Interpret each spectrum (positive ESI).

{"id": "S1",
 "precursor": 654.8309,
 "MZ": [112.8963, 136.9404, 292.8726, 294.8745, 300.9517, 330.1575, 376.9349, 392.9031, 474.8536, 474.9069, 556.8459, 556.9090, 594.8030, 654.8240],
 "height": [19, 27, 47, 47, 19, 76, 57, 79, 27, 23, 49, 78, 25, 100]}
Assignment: Likely inorganic or metal-containing ion. (p = 0.65). Observed at 0.5 min.

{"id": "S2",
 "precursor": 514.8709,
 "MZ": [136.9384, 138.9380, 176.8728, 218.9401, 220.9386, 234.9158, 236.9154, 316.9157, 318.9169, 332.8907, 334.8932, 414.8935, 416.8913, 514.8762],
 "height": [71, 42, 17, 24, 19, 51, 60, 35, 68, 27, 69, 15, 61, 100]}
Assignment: Likely inorganic or metal-containing ion. (p = 0.80). Observed at 0.4 min.

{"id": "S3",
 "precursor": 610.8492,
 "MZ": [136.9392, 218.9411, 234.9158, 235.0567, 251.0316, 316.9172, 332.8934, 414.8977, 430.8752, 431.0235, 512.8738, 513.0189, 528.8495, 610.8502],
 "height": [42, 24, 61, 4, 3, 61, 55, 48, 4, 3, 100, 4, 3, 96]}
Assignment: Likely inorganic or metal-containing ion. (p = 0.80). Observed at 0.5 min.

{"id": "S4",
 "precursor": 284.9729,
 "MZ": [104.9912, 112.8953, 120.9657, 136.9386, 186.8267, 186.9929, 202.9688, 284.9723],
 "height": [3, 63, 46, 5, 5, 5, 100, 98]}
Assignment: Likely inorganic or metal-containing ion. (p = 0.80). Observed at 0.4 min.

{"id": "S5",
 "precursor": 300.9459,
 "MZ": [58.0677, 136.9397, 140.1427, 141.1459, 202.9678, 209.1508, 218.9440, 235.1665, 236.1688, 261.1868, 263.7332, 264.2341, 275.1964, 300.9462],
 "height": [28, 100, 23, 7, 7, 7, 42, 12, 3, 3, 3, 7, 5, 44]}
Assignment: Likely salt cluster ion: C4H9O8PNa2K+. (p = 0.95). Observed at 0.5 min.

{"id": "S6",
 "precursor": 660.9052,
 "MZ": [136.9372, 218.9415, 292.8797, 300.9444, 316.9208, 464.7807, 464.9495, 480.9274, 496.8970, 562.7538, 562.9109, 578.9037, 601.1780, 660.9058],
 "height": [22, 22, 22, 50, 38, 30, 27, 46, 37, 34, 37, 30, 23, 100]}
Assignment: Likely inorganic or metal-containing ion. A better scan would help confirm this. (p = 0.78). Observed at 0.5 min.

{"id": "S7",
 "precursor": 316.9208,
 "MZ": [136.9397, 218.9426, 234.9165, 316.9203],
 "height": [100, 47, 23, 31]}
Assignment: Likely salt cluster ion: C4H9O8PNaK2+. (p = 0.97). Observed at 0.4 min.

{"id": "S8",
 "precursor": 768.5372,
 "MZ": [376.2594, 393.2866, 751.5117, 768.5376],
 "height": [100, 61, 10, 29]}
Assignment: Best ion formula, uncertain: C42H70N7O6+. Another ion of the same compound would help confirm this. (p = 0.72). Observed at 0.8 min.
Peak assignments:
  m/z 376.2594 C21H34N3O3+
  m/z 751.5117 C42H67N6O6+
  m/z 768.5376 C42H70N7O6+ (precursor)

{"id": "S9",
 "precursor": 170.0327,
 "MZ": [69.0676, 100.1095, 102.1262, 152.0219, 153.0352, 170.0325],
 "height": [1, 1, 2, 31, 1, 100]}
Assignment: [M+K]+ of C4H9N3O2, probably Creatine, CN(CC(=O)O)C(=N)N. Class: Carboxylic acids and derivatives. Another ion of the same compound would help confirm this. (p = 0.73). Observed at 0.4 min.
Peak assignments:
  m/z 152.0219 C4H7KN3O+
  m/z 170.0325 C4H9KN3O2+ (precursor)

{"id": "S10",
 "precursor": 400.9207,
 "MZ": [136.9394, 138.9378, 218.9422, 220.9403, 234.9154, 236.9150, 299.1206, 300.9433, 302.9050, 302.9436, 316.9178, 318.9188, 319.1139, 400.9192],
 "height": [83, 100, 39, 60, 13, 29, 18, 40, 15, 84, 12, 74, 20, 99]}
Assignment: Likely inorganic or metal-containing ion. (p = 0.80). Observed at 0.4 min.

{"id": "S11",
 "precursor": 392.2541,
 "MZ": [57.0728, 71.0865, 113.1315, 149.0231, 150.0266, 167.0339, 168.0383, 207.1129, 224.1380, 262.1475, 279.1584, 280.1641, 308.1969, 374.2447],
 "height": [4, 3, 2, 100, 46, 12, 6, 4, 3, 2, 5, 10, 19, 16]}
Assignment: Likely formula C21H33N3O4 ([M+H]+, ion C21H34N3O4+). (p = 0.83). Observed at 0.8 min.
Chance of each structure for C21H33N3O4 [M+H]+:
  CC(C)(C)C(=O)Nc1cc(NC(=O)C(C)(C)C)c(O)c(NC(=O)C(C)(C)C)c1 (in silico) (19%)
  other (81%)
Peak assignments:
  m/z 149.0231 C8H5O3+
  m/z 167.0339 C8H7O4+
  m/z 279.1584 C16H23O4+
  m/z 280.1641 C14H22N3O3+
  m/z 308.1969 C16H26N3O3+
  m/z 374.2447 C21H32N3O3+

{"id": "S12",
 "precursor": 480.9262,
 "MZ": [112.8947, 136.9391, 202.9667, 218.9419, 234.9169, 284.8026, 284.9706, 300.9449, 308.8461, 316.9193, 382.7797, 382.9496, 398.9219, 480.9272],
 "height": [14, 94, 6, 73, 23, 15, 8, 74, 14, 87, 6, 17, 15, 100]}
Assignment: Likely inorganic or metal-containing ion. (p = 0.80). Observed at 0.4 min.

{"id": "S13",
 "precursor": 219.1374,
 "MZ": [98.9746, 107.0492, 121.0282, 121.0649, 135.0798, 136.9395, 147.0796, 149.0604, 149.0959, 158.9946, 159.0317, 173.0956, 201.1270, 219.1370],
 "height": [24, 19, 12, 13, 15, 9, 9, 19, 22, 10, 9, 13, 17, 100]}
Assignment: Composition C14H19O2+; not identified further. (p = 0.97). Observed at 0.8 min.
Peak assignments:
  m/z 107.0492 C7H7O+
  m/z 121.0282 C7H5O2+
  m/z 121.0649 C8H9O+
  m/z 135.0798 C9H11O+
  m/z 147.0796 C10H11O+
  m/z 149.0604 C9H9O2+
  m/z 149.0959 C10H13O+
  m/z 173.0956 C12H13O+
  m/z 201.1270 C14H17O+
  m/z 219.1370 C14H19O2+ (precursor)

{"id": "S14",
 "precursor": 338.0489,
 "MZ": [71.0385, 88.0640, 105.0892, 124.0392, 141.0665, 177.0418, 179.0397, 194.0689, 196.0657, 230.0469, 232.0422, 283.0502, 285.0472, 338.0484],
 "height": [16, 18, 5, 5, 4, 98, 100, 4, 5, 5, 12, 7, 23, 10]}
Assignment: Likely inorganic or metal-containing ion. A better scan would help confirm this. (p = 0.75). Observed at 0.3 min.

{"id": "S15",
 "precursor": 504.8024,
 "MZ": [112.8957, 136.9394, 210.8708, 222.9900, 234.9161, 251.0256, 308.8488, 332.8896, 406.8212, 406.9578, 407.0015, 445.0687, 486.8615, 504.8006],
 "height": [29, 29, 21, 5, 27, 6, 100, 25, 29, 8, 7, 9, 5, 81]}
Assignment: Likely inorganic or metal-containing ion. (p = 0.80). Observed at 0.4 min.

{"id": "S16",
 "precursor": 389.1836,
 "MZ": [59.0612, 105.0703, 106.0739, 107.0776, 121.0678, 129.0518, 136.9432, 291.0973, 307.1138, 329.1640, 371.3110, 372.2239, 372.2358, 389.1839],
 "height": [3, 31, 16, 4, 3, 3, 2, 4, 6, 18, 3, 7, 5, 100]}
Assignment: Low-mass fragments fit 105.0703 C8H9+, 59.0612 C2H7N2+. Observed at 0.5 min.

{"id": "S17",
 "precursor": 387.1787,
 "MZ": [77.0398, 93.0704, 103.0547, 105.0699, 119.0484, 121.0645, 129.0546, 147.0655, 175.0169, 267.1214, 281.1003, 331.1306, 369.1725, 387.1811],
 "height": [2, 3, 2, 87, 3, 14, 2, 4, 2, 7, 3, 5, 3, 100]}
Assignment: Likely formula C22H26O6 ([M+H]+, ion C22H27O6+). (p = 0.76). Observed at 0.6 min.
Chance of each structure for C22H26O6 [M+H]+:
  Cc1ccc(C2OC3COC(c4ccc(C)cc4)OC3C(C(O)CO)O2)cc1 (51%)
  Cc1ccc(C2OCC(C(O)C(O)C3COC(c4ccc(C)cc4)O3)O2)cc1 (5%)
  other (44%)
Peak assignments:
  m/z 105.0699 C8H9+
  m/z 121.0645 C8H9O+
  m/z 147.0655 C6H11O4+
  m/z 267.1214 C14H19O5+
  m/z 387.1811 C22H27O6+ (precursor)

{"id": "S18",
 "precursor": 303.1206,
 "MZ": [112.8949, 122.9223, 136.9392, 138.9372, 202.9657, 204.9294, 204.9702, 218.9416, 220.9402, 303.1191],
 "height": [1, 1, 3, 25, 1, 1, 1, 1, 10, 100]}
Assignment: Best ion formula, uncertain: C15H20NaO5+. Another ion of the same compound would help confirm this. Observed at 0.4 min.

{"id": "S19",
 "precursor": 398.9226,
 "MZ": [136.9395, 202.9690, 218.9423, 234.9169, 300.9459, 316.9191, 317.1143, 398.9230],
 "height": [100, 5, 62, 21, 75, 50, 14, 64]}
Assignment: Likely inorganic or metal-containing ion. (p = 0.80). Observed at 0.4 min.

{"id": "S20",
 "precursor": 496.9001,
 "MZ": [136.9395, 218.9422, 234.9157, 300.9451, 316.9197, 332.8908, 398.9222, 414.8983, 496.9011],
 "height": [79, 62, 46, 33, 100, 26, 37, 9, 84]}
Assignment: Likely inorganic or metal-containing ion. (p = 0.80). Observed at 0.4 min.

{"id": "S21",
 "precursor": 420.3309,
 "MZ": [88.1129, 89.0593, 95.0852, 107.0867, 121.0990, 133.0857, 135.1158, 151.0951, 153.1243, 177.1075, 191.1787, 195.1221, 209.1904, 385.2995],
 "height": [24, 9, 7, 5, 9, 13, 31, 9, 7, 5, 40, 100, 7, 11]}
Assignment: Formula candidates: C22H46NO6+ 0.64. Assuming C22H46NO6+: assigned ions: 209.1904 C14H25O+, 195.1221 C8H19O5+, 191.1787 C14H23+, 135.1158 C10H15+, 95.0852 C7H11+. Observed at 0.8 min.

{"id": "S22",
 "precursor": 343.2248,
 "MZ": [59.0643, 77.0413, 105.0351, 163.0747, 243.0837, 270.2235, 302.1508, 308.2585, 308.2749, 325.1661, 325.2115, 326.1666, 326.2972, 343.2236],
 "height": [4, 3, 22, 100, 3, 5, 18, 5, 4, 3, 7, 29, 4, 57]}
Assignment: [M+Na]+ of C20H32O3; best candidate, uncertain: Grindelic acid, CC1=CCC2C(C)(C)CCCC2(C)C12CCC(C)(CC(=O)O)O2. Class: Prenol lipids. A better scan would help confirm this. (p = 0.65). Observed at 0.9 min.
Chance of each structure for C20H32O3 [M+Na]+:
  Grindelic acid, CC1=CCC2C(C)(C)CCCC2(C)C12CCC(C)(CC(=O)O)O2 (65%)
  other (35%)
Peak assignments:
  m/z 163.0747 C10H11O2+
  m/z 325.2115 C20H30NaO2+
  m/z 343.2236 C20H32NaO3+ (precursor)

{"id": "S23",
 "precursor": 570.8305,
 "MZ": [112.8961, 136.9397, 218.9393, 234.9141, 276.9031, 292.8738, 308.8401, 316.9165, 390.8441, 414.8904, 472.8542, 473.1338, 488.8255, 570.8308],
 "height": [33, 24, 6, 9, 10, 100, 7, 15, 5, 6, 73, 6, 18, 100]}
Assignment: Likely inorganic or metal-containing ion. (p = 0.80). Observed at 0.5 min.

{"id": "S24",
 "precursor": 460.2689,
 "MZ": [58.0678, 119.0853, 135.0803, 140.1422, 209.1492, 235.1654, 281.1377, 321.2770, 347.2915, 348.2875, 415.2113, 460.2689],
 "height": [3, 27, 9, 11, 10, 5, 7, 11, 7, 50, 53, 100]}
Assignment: Mass differences fit C2H7N to 415.2113. Low-mass fragments fit 140.1422 C9H18N+, 119.0853 C9H11+. Observed at 0.7 min.

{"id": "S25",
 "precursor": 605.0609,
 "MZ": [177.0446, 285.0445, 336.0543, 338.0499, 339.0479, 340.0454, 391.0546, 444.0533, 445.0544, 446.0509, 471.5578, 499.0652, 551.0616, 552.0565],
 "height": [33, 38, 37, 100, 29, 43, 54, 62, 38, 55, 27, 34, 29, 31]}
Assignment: Likely inorganic or metal-containing ion. A better scan would help confirm this. (p = 0.73). Observed at 0.4 min.

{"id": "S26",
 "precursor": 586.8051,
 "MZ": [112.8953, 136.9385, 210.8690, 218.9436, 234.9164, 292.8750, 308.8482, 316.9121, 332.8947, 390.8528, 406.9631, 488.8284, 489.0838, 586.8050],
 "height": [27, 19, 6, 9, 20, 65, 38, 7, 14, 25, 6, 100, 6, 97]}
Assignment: Likely inorganic or metal-containing ion. (p = 0.80). Observed at 0.5 min.

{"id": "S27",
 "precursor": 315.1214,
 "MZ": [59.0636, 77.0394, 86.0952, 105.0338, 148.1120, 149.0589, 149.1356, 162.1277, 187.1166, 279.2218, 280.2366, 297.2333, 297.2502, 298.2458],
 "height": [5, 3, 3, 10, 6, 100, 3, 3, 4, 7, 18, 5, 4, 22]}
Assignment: [M+H]+ of C18H18O5; best candidate, uncertain: Diethylene glycol dibenzoate, O=C(OCCOCCOC(=O)c1ccccc1)c1ccccc1. A better scan would help confirm this. (p = 0.53). Observed at 0.7 min.
Chance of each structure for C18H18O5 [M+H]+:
  Diethylene glycol dibenzoate, O=C(OCCOCCOC(=O)c1ccccc1)c1ccccc1 (53%)
  other (47%)
Peak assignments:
  m/z 105.0338 C7H5O+
  m/z 149.0589 C9H9O2+

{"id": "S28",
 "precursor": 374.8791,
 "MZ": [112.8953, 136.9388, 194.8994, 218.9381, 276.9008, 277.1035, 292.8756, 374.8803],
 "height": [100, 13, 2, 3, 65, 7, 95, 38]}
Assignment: Likely inorganic or metal-containing ion. (p = 0.80). Observed at 0.4 min.

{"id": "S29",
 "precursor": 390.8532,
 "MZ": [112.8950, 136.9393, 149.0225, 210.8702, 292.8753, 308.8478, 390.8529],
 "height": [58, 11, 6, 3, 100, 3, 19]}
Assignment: Likely inorganic or metal-containing ion. (p = 0.80). Observed at 0.4 min.

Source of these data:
Sample origin: Mus musculus
Sample: treatment: high-fat diet, diet reversed to control; time: 24 weeks of age; material: sciatic nerve; strain: C57BL/6
Dataset: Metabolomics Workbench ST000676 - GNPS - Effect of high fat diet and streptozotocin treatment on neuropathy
